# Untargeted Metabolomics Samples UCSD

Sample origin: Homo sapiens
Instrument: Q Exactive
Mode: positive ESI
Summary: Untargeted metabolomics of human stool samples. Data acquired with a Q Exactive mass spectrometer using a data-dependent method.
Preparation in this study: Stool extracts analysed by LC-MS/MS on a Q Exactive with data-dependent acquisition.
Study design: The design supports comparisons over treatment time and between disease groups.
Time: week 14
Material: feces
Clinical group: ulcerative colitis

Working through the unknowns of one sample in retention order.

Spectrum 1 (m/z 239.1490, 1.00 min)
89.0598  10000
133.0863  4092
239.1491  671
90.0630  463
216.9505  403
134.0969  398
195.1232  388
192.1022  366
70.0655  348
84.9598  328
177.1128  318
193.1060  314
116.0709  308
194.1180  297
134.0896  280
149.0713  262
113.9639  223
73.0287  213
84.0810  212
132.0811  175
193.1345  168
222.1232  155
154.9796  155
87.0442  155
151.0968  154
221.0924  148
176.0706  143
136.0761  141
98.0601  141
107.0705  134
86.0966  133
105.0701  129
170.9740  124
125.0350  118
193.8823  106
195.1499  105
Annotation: [M+H]+ of C10H22O6; best candidate, uncertain: pentaethylene glycol, OCCOCCOCCOCCOCCO. Class: Organooxygen compounds.
Structure candidates for C10H22O6 [M+H]+, most likely first: 0.54 pentaethylene glycol, OCCOCCOCCOCCOCCO; 0.46 other
Annotated peaks: 89.0598 = C4H9O2+; 133.0863 = C6H13O3+; 239.1491 = C10H23O6+ (precursor)

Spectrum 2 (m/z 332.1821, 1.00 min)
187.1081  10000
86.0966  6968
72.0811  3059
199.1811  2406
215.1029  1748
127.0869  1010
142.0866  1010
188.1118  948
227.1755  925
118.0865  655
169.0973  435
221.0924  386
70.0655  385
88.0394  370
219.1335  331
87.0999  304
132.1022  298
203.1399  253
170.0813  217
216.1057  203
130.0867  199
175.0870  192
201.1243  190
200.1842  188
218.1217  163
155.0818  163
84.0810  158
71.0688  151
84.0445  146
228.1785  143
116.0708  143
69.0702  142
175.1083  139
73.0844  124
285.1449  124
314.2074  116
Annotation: Tentatively Asp-Val-Val, CC(C)C(NC(=O)C(NC(=O)C(N)CC(=O)O)C(C)C)C(=O)O or a related isomer (C14H25N3O6, [M+H]+). Class: Polypeptides.
Structure candidates for C14H25N3O6 [M+H]+, most likely first: 0.63 Asp-Val-Val, CC(C)C(NC(=O)C(NC(=O)C(N)CC(=O)O)C(C)C)C(=O)O; 0.37 other
Annotated peaks: 72.0811 = C4H10N+; 86.0966 = C5H12N+; 118.0865 = C5H12NO2+; 127.0869 = C6H11N2O+; 142.0866 = C7H12NO2+; 169.0973 = C8H13N2O2+; 187.1081 = C8H15N2O3+; 199.1811 = C11H23N2O+; 215.1029 = C9H15N2O4+; 227.1755 = C12H23N2O2+

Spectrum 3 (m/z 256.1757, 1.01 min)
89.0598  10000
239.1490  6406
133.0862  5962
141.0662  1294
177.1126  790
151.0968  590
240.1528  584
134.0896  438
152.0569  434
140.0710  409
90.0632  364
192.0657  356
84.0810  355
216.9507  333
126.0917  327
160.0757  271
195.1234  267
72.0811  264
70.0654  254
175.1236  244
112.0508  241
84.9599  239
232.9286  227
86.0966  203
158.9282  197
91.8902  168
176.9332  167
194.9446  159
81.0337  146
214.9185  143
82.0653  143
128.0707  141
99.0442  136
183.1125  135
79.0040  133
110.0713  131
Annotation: Likely pentaethylene glycol, OCCOCCOCCOCCOCCO (C10H22O6, [M+NH4]+). Class: Organooxygen compounds.
Structure candidates for C10H22O6 [M+NH4]+, most likely first: 0.88 pentaethylene glycol, OCCOCCOCCOCCOCCO; 0.12 other
Annotated peaks: 89.0598 = C4H9O2+ from *CCOCCO; 133.0862 = C6H13O3+ from *CCOCCOCCO; 151.0968 = C6H15O4+ from *OCCOCCOCCO; 177.1126 = C8H17O4+ from *CCOCCOCCOCCO; 239.1490 = C10H23O6+

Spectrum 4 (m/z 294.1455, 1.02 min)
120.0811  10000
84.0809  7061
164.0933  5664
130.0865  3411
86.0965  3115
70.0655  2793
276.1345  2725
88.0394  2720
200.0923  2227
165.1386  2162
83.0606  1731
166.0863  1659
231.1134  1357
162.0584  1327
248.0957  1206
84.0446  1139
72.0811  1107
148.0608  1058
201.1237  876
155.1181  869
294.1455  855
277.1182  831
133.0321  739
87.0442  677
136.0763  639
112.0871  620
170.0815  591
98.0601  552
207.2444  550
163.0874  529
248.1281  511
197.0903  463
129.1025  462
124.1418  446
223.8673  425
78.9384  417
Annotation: Likely formula C14H19N3O4 ([M+H]+, ion C14H20N3O4+).
Annotated peaks: 70.0655 = C4H8N+; 72.0811 = C4H10N+; 83.0606 = C4H7N2+; 84.0446 = C4H6NO+; 84.0809 = C5H10N+; 86.0965 = C5H12N+; 87.0442 = C4H7O2+; 88.0394 = C3H6NO2+; 98.0601 = C5H8NO+; 112.0871 = C5H10N3+; 120.0811 = C8H10N+; 129.1025 = C6H13N2O+; 130.0865 = C6H12NO2+; 136.0763 = C8H10NO+; 148.0608 = C5H10NO4+; 155.1181 = C8H15N2O+; 163.0874 = C9H11N2O+; 165.1386 = C10H17N2+; 166.0863 = C9H12NO2+; 170.0815 = C8H12NO3+; 200.0923 = C9H14NO4+; 201.1237 = C9H17N2O3+; 231.1134 = C13H15N2O2+; 276.1345 = C14H18N3O3+; 277.1182 = C14H17N2O4+; 294.1455 = C14H20N3O4+ (precursor)

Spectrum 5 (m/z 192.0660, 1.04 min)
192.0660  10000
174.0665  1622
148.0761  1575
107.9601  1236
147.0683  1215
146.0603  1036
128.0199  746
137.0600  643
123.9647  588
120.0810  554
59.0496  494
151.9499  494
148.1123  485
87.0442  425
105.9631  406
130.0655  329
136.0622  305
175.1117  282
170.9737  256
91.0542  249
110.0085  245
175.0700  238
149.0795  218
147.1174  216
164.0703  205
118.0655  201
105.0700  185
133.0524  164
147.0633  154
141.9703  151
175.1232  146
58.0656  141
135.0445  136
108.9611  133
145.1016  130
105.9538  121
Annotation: Tentative composition C10H10NO3+. This scan alone may not settle the call.

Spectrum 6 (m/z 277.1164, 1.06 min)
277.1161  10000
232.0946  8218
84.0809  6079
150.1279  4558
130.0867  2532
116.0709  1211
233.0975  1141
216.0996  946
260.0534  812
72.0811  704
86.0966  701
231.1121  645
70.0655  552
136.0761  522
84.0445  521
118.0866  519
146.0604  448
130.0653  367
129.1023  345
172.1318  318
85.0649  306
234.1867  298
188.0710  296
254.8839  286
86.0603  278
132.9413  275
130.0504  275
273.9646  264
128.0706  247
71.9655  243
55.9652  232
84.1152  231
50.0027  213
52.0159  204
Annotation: Likely formula C12H18N2O4 ([M+Na]+, ion C12H18N2NaO4+).
Structure candidates for C12H18N2O4 [M+Na]+, most likely first: 0.08 Pyridosine, Cc1cc(=O)c(O)cn1CCCCC(N)C(=O)O; 0.05 Furosine, NC(CCCCNCC(=O)c1ccco1)C(=O)O; 0.03 2-amino-6-[[2-(furan-2-yl)acetyl]amino]hexanoic acid, NC(CCCCNC(=O)Cc1ccco1)C(=O)O; 0.84 other
Annotated peaks: 70.0655 = C4H8N+; 72.0811 = C4H10N+; 84.0445 = C4H6NO+; 84.0809 = C5H10N+; 86.0966 = C5H12N+; 116.0709 = C5H10NO2+; 118.0866 = C5H12NO2+; 129.1023 = C6H13N2O+; 130.0653 = C9H8N+; 130.0867 = C6H12NO2+; 136.0761 = C8H10NO+; 146.0604 = C9H8NO+; 150.1279 = C10H16N+; 216.0996 = C11H15NNaO2+; 232.0946 = C11H15NNaO3+; 277.1161 = C12H18N2NaO4+ (precursor)

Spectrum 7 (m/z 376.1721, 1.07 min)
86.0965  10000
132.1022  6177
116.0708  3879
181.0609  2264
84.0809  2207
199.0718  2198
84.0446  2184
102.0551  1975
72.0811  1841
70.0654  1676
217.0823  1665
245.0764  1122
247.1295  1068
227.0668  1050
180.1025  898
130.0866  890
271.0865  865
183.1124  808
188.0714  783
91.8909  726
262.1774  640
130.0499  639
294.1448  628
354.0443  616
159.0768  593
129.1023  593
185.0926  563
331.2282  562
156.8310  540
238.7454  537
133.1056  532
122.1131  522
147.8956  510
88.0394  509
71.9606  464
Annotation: Tentatively Glu-Asp-Ile, CCC(C)C(NC(=O)C(CC(=O)O)NC(=O)C(N)CCC(=O)O)C(=O)O or a related isomer (C15H25N3O8, [M+H]+). Class: Polypeptides.
Structure candidates for C15H25N3O8 [M+H]+, most likely first: 0.27 Glu-Asp-Ile, CCC(C)C(NC(=O)C(CC(=O)O)NC(=O)C(N)CCC(=O)O)C(=O)O; 0.08 Glu-Asp-Leu, CC(C)CC(NC(=O)C(CC(=O)O)NC(=O)C(N)CCC(=O)O)C(=O)O; 0.65 other
Annotated peaks: 70.0654 = C4H8N+; 72.0811 = C4H10N+; 84.0446 = C4H6NO+; 84.0809 = C5H10N+; 86.0965 = C5H12N+; 88.0394 = C3H6NO2+; 102.0551 = C4H8NO2+; 116.0708 = C5H10NO2+; 129.1023 = C6H13N2O+; 130.0499 = C5H8NO3+; 130.0866 = C6H12NO2+; 132.1022 = C6H14NO2+; 159.0768 = C6H11N2O3+; 180.1025 = C10H14NO2+; 181.0609 = C8H9N2O3+; 183.1124 = C9H15N2O2+; 185.0926 = C8H13N2O3+; 188.0714 = C11H10NO2+; 199.0718 = C8H11N2O4+; 217.0823 = C8H13N2O5+; 227.0668 = C9H11N2O5+; 245.0764 = C9H13N2O6+; 247.1295 = C10H19N2O5+; 262.1774 = C11H24N3O4+; 294.1448 = C14H20N3O4+

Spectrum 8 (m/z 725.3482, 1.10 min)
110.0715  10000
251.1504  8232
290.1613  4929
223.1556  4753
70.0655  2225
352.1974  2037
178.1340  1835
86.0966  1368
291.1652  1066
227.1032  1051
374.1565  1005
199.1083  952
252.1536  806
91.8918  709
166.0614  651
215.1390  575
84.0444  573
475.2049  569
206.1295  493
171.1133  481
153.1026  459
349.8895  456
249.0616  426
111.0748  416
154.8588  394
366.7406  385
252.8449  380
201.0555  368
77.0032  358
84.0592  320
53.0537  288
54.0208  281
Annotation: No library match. No formula scored well. Fragments with one fitting formula: 110.0715 C5H8N3+, 86.0966 C5H12N+, 84.0444 C4H6NO+, 70.0655 C4H8N+. Possible markers: 110.0715 (histidine immonium), 70.0655 (proline immonium).

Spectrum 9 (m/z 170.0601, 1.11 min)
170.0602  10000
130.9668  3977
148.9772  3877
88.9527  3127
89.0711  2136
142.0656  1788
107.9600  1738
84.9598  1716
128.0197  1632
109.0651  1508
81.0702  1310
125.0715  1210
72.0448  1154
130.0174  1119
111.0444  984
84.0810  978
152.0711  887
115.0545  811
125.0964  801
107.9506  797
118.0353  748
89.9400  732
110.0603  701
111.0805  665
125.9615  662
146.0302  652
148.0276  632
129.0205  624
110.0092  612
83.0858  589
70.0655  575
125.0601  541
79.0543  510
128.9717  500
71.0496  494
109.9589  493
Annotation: Tentative composition C11H8NO+. This scan alone may not settle the call. Much of the strong signal is not assigned to this ion.

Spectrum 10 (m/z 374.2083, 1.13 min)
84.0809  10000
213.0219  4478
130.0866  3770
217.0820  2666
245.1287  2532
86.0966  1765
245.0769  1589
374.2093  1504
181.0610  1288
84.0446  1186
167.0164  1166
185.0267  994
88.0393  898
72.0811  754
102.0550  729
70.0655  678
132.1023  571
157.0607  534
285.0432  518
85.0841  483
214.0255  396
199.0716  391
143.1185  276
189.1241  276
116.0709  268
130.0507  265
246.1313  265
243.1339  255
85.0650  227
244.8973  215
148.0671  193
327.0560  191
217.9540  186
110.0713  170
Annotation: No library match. No formula scored well. Fragments with one fitting formula: 157.0607 C6H9N2O3+, 132.1023 C6H14NO2+, 130.0866 C6H12NO2+, 102.0550 C4H8NO2+, 88.0393 C3H6NO2+, 86.0966 C5H12N+, 84.0809 C5H10N+, 84.0446 C4H6NO+, 72.0811 C4H10N+, 70.0655 C4H8N+. Possible markers: 86.0966 (leucine or isoleucine immonium), 84.0809 (lysine or pipecolate immonium).

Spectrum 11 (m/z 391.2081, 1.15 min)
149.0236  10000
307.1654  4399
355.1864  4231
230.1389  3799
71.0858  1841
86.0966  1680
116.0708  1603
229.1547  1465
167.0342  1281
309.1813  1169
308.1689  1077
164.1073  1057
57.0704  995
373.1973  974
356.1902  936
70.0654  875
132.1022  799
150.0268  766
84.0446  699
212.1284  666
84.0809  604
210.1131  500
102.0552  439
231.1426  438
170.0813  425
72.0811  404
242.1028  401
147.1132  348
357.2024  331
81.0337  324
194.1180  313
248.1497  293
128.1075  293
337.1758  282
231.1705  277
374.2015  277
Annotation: Tentative composition C17H31N2O8+. The call may need more than this one scan.
Annotated peaks: 57.0704 = C4H9+; 70.0654 = C4H8N+; 71.0858 = C5H11+; 72.0811 = C4H10N+; 84.0446 = C4H6NO+; 84.0809 = C5H10N+; 86.0966 = C5H12N+; 102.0552 = C4H8NO2+; 116.0708 = C5H10NO2+; 132.1022 = C6H14NO2+; 149.0236 = C8H5O3+; 164.1073 = C10H14NO+; 167.0342 = C8H7O4+; 170.0813 = C8H12NO3+; 210.1131 = C11H16NO3+; 212.1284 = C11H18NO3+; 229.1547 = C11H21N2O3+; 230.1389 = C11H20NO4+; 242.1028 = C11H16NO5+; 307.1654 = C16H23N2O4+; 309.1813 = C16H25N2O4+; 355.1864 = C17H27N2O6+; 373.1973 = C17H29N2O7+

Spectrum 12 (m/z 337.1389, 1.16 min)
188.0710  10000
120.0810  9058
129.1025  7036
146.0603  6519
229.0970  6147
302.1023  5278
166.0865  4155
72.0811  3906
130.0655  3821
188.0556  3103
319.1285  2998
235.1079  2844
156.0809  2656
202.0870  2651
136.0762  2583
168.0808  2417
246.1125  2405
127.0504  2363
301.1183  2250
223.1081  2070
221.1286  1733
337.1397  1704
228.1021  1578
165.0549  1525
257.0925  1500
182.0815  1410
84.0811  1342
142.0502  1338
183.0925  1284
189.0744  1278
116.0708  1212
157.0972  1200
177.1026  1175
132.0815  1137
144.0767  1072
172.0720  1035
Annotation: Likely formula C16H20N2O6 ([M+H]+, ion C16H21N2O6+). This scan alone may not settle the call.
Structure candidates for C16H20N2O6 [M+H]+, most likely first: 0.07 NC(Cc1cn(C2OCC(O)C(O)C2O)c2ccccc12)C(=O)O; 0.06 NC(Cc1c(C2OCC(O)C(O)C2O)[nH]c2ccccc12)C(=O)O; 0.04 NC(Cc1cn(C2OC(CO)C(O)C2O)c2ccccc12)C(=O)O (in silico); 0.04 O=C(O)C1Cc2c([nH]c3ccccc23)C(C(O)C(O)C(O)CO)N1; 0.79 other
Annotated peaks: 72.0811 = C4H10N+; 84.0811 = C5H10N+; 116.0708 = C5H10NO2+; 120.0810 = C8H10N+; 127.0504 = C5H7N2O2+; 129.1025 = C6H13N2O+; 130.0655 = C9H8N+; 132.0815 = C9H10N+; 136.0762 = C8H10NO+; 142.0502 = C6H8NO3+; 146.0603 = C9H8NO+; 156.0809 = C11H10N+; 157.0972 = C7H13N2O2+; 165.0549 = C9H9O3+; 166.0865 = C9H12NO2+; 168.0808 = C12H10N+; 177.1026 = C10H13N2O+; 182.0815 = C9H12NO3+; 183.0925 = C12H11N2+; 188.0556 = C7H10NO5+; 188.0710 = C11H10NO2+; 202.0870 = C12H12NO2+; 221.1286 = C12H17N2O2+; 223.1081 = C11H15N2O3+; 228.1021 = C14H14NO2+; 229.0970 = C13H13N2O2+; 235.1079 = C12H15N2O3+; 246.1125 = C14H16NO3+; 257.0925 = C14H13N2O3+; 301.1183 = C16H17N2O4+; 302.1023 = C16H16NO5+; 319.1285 = C16H19N2O5+; 337.1397 = C16H21N2O6+ (precursor)

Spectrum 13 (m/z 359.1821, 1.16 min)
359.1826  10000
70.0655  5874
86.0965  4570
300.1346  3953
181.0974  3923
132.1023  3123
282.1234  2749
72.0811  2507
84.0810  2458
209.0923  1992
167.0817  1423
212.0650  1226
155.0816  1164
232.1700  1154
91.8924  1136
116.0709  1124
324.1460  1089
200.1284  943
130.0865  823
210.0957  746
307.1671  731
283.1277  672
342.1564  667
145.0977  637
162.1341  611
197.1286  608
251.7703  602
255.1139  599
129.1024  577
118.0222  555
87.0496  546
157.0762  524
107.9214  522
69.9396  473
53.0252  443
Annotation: Likely formula C17H22N6O3 ([M+H]+, ion C17H23N6O3+). This scan alone may not settle the call.
Structure candidates for C17H22N6O3 [M+H]+, most likely first: 0.39 NC(N)=NCCCC1NC(=O)C2CC3(O)c4ccccc4NC3N2C1=O; 0.61 other
Annotated peaks: 70.0655 = C4H8N+; 72.0811 = C4H10N+; 84.0810 = C5H10N+; 86.0965 = C5H12N+; 116.0709 = C5H10NO2+; 129.1024 = C6H13N2O+; 130.0865 = C6H12NO2+; 132.1023 = C6H14NO2+; 145.0977 = C6H13N2O2+; 155.0816 = C7H11N2O2+; 157.0762 = C10H9N2+; 167.0817 = C8H11N2O2+; 181.0974 = C9H13N2O2+; 197.1286 = C10H17N2O2+; 200.1284 = C10H18NO3+; 209.0923 = C10H13N2O3+; 212.0650 = C6H8N6O3+•; 255.1139 = C15H15N2O2+; 282.1234 = C16H16N3O2+; 300.1346 = C16H18N3O3+; 324.1460 = C17H18N5O2+; 342.1564 = C17H20N5O3+; 359.1826 = C17H23N6O3+ (precursor)

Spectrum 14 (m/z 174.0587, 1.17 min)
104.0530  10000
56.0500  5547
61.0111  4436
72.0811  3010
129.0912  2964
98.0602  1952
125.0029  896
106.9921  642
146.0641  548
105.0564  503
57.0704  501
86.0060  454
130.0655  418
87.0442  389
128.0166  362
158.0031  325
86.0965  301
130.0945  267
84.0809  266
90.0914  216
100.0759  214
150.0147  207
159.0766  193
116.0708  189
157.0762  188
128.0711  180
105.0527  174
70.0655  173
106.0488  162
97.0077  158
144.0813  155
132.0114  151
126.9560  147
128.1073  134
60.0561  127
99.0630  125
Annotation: Likely N-acetyl-dl-methionine, CSCCC(NC(C)=O)C(=O)O (C7H13NO3S, [M+H-H2O]+). Class: Carboxylic acids and derivatives.
Structure candidates for C7H13NO3S [M+H-H2O]+, most likely first: 0.71 N-acetyl-dl-methionine, CSCCC(NC(C)=O)C(=O)O; 0.29 other
Annotated peaks: 56.0500 = C3H6N+; 57.0704 = C4H9+; 61.0111 = C2H5S+; 72.0811 = C4H10N+; 86.0060 = C3H4NS+; 98.0602 = C5H8NO+; 104.0530 = C4H10NS+; 146.0641 = C6H12NOS+

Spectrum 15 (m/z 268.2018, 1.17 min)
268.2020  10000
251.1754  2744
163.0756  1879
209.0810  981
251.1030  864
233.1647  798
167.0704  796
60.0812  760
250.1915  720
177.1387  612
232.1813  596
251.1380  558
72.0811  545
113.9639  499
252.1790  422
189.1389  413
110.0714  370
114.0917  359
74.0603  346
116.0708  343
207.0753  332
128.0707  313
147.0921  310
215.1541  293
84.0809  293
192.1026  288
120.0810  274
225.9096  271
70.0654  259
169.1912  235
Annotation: Tentative composition C14H26N3O2+.
Annotated peaks: 60.0812 = C3H10N+; 70.0654 = C4H8N+; 72.0811 = C4H10N+; 74.0603 = C3H8NO+; 84.0809 = C5H10N+; 110.0714 = C5H8N3+; 114.0917 = C6H12NO+; 116.0708 = C5H10NO2+; 120.0810 = C8H10N+; 128.0707 = C6H10NO2+; 147.0921 = C9H11N2+; 177.1387 = C11H17N2+; 189.1389 = C12H17N2+; 215.1541 = C14H19N2+; 232.1813 = C14H22N3+; 233.1647 = C14H21N2O+; 250.1915 = C14H24N3O+; 251.1754 = C14H23N2O2+; 268.2020 = C14H26N3O2+ (precursor)
